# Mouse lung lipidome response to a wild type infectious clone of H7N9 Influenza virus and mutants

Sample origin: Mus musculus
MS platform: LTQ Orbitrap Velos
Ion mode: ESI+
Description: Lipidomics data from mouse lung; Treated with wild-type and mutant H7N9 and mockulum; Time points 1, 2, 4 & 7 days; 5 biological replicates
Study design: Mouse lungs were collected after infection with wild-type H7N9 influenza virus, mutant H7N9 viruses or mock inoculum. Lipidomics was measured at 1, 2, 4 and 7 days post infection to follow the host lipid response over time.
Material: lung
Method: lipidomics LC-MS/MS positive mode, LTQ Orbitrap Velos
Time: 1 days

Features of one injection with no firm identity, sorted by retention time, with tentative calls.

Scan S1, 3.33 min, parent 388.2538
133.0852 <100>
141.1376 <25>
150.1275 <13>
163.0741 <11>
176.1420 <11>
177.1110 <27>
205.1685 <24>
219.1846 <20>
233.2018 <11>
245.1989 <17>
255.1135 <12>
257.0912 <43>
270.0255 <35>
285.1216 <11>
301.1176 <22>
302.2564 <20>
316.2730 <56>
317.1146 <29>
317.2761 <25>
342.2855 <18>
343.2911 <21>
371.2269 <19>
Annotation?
Mass differences fit NH3 to 371.2269. By mass alone: 150.1275 C10H16N+, 141.1376 C8H17N2+.

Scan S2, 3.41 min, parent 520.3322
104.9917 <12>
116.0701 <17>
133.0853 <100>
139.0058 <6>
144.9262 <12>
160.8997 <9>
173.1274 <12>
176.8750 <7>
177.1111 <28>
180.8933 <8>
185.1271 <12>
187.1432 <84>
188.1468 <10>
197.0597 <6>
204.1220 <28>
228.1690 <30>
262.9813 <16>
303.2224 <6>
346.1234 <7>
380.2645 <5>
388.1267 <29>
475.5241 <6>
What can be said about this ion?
Ion formula probably C22H50NO12+. A better scan would help confirm this.

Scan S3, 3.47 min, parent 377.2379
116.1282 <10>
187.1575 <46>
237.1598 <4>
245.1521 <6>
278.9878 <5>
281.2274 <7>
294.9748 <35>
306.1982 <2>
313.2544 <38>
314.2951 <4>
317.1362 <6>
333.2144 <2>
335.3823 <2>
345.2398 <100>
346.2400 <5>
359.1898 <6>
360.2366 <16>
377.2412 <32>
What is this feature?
Ion formula probably C16H33N4O6+. A better scan would help confirm this. Much of the strong signal is not assigned to this ion.

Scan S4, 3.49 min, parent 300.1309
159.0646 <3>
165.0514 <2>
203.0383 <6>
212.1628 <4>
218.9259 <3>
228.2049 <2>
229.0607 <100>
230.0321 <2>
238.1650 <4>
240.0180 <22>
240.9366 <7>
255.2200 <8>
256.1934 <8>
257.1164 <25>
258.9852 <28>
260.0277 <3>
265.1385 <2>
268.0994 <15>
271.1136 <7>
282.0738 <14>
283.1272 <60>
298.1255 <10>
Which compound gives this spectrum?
Ion formula probably C11H23KN3O4+. This ion alone may not settle the call.

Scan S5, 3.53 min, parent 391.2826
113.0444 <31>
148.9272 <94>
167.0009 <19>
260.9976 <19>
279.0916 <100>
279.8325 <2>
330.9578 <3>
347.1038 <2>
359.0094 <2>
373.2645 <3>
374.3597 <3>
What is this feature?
Ion formula probably C24H39O4+. A better scan would help confirm this. Much of the strong signal is not assigned to this ion.

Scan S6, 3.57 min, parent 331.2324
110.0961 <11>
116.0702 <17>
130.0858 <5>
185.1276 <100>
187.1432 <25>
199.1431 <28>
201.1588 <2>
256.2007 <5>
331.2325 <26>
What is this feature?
Formula candidates: C15H31N4O4+ (score 0.88, explains 100%). Top candidate: [M+H]+ of C15H30N4O4. Assuming C15H31N4O4+: main product ions: 256.2007 C13H26N3O2+, 199.1431 C10H19N2O2+, 187.1432 C9H19N2O2+, 185.1276 C9H17N2O2+, 130.0858 C6H12NO2+, 116.0702 C5H10NO2+, 110.0961 C7H12N+.

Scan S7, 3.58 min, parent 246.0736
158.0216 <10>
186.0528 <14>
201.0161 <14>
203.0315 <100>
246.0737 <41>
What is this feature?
Mass differences fit C2H7N to 201.0161, C2H4O2 to 186.0528.

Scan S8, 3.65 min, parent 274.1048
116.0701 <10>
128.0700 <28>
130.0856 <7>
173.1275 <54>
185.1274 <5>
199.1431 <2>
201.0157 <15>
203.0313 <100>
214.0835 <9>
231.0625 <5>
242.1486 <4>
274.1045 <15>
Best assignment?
By mass alone: 116.0701 C5H10NO2+.
